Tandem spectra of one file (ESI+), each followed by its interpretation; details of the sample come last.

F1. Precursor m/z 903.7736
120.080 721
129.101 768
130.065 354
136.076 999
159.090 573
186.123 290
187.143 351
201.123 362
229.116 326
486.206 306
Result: Low-mass fragments fit 136.076 C8H10NO+, 130.065 C9H8N+. tR 6.9 min.

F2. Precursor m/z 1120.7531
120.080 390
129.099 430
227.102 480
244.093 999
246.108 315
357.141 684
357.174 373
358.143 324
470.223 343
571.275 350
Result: Low-mass fragments fit 120.080 C8H10N+. tR 7.0 min.

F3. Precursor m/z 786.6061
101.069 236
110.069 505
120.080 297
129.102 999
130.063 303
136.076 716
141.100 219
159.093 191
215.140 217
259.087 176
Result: Low-mass fragments fit 120.080 C8H10N+, 101.069 C4H9N2O+. tR 6.6 min.

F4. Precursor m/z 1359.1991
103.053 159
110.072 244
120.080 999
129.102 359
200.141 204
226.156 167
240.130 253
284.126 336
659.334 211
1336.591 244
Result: Low-mass fragments fit 120.080 C8H10N+. tR 6.6 min.

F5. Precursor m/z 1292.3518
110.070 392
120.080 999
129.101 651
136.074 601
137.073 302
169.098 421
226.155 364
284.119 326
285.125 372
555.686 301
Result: Low-mass fragments fit 120.080 C8H10N+. tR 6.5 min.

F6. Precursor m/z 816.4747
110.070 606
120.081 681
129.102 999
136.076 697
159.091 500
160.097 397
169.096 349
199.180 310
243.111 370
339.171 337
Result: Low-mass fragments fit 120.081 C8H10N+. tR 7.3 min.

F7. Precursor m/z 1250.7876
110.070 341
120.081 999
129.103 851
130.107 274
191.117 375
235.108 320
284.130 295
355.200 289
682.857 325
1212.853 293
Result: Low-mass fragments fit 129.103 C6H13N2O+, 120.081 C8H10N+. tR 6.6 min.

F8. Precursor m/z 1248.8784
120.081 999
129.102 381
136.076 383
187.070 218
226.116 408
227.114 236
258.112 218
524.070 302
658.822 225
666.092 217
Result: Low-mass fragments fit 136.076 C8H10NO+, 120.081 C8H10N+. tR 6.6 min.

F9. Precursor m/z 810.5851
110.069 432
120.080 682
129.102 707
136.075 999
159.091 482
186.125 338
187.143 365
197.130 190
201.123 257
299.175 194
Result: Low-mass fragments fit 159.091 C10H11N2+. tR 6.9 min.

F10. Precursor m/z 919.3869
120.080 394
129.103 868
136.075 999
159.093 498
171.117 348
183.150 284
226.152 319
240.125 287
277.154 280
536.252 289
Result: Low-mass fragments fit 171.117 C13H15+, 129.103 C6H13N2O+, 120.080 C8H10N+. tR 6.1 min.

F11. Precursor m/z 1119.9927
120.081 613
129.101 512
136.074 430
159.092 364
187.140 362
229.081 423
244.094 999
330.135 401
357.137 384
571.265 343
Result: Low-mass fragments fit 120.081 C8H10N+. tR 7.1 min.

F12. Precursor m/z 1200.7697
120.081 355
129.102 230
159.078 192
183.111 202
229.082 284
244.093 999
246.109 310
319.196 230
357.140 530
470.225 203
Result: Low-mass fragments fit 120.081 C8H10N+. tR 7.0 min.

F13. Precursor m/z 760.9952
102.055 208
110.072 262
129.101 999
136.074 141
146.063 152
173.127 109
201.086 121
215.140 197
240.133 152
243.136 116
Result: Low-mass fragments fit 102.055 C4H8NO2+. tR 6.5 min.

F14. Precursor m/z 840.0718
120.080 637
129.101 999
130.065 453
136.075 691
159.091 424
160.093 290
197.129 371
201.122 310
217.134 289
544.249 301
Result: Low-mass fragments fit 159.091 C10H11N2+, 130.065 C9H8N+. tR 7.3 min.

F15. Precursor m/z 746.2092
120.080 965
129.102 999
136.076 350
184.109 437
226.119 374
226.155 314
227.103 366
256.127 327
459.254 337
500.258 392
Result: Low-mass fragments fit 136.076 C8H10NO+, 120.080 C8H10N+. tR 5.5 min.

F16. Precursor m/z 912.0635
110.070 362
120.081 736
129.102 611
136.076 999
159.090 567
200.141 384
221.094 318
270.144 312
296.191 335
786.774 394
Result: Low-mass fragments fit 136.076 C8H10NO+, 120.081 C8H10N+. tR 6.9 min.

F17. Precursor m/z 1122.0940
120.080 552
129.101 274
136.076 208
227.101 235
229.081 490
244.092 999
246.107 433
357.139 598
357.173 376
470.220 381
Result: Low-mass fragments fit 136.076 C8H10NO+, 120.080 C8H10N+. tR 6.9 min.

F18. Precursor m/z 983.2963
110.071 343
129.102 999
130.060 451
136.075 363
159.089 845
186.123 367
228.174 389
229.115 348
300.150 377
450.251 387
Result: Unknown. tR 6.9 min.

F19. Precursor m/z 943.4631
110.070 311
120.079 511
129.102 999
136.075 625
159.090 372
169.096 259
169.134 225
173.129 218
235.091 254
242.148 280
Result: Low-mass fragments fit 169.134 C9H17N2O+. tR 6.8 min.

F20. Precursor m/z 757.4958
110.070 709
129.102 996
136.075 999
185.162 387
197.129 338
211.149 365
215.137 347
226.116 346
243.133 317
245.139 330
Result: Unassigned. tR 7.3 min.

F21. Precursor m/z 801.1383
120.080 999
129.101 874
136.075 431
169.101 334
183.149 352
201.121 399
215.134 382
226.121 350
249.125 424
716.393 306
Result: Low-mass fragments fit 169.101 C13H13+. tR 7.0 min.

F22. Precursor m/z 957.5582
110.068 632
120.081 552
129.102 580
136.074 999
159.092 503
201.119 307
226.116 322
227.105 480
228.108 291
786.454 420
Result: Low-mass fragments fit 120.081 C8H10N+. tR 6.5 min.

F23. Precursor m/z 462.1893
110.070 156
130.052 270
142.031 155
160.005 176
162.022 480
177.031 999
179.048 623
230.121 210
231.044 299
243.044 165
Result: Formula candidates: C19H32N3O8S+ 0.14. tR 4.4 min.

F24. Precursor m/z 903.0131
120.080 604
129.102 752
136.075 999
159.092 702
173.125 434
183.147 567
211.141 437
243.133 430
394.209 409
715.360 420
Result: Low-mass fragments fit 120.080 C8H10N+. tR 6.0 min.

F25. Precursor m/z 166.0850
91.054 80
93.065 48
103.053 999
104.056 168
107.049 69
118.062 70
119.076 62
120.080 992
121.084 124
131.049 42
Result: Ion C9H12NO2+, likely [M+H]+ of C9H11NO2; structure open. This scan alone may not settle the call. Estimated probability 0.79. tR 0.6 min.
Assigned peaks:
  91.054 C7H7+ loss of C2H5NO2
  103.053 C8H7+ loss of CH5NO2
  107.049 C7H7O+ loss of C2H5NO
  120.080 C8H10N+ loss of CH2O2
  131.049 C9H7O+ loss of H2O + NH3
Structure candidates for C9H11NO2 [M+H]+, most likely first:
  11% Phenylalanine, NC(Cc1ccccc1)C(=O)O
  89% none of these

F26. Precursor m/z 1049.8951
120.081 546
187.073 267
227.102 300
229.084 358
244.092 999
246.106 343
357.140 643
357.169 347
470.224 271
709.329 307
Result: Low-mass fragments fit 120.081 C8H10N+. tR 7.0 min.

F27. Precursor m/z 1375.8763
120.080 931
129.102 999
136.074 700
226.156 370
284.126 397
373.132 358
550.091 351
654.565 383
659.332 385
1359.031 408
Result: Low-mass fragments fit 120.080 C8H10N+. tR 6.6 min.

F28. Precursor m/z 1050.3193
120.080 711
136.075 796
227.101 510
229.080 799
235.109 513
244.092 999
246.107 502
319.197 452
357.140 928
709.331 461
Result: Low-mass fragments fit 120.080 C8H10N+. tR 7.0 min.

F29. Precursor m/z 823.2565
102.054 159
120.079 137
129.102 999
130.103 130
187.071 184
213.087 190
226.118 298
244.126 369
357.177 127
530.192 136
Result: Low-mass fragments fit 102.054 C4H8NO2+. tR 3.9 min.

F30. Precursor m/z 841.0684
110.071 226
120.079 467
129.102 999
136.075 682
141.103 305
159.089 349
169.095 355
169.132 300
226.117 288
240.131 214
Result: Low-mass fragments fit 141.103 C7H13N2O+. tR 6.7 min.

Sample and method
Organism: Mus musculus
Acquired on: maXis
Preparation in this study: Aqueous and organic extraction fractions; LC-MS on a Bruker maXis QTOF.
Extract: aqueous
Title: Mouse dataset
Repository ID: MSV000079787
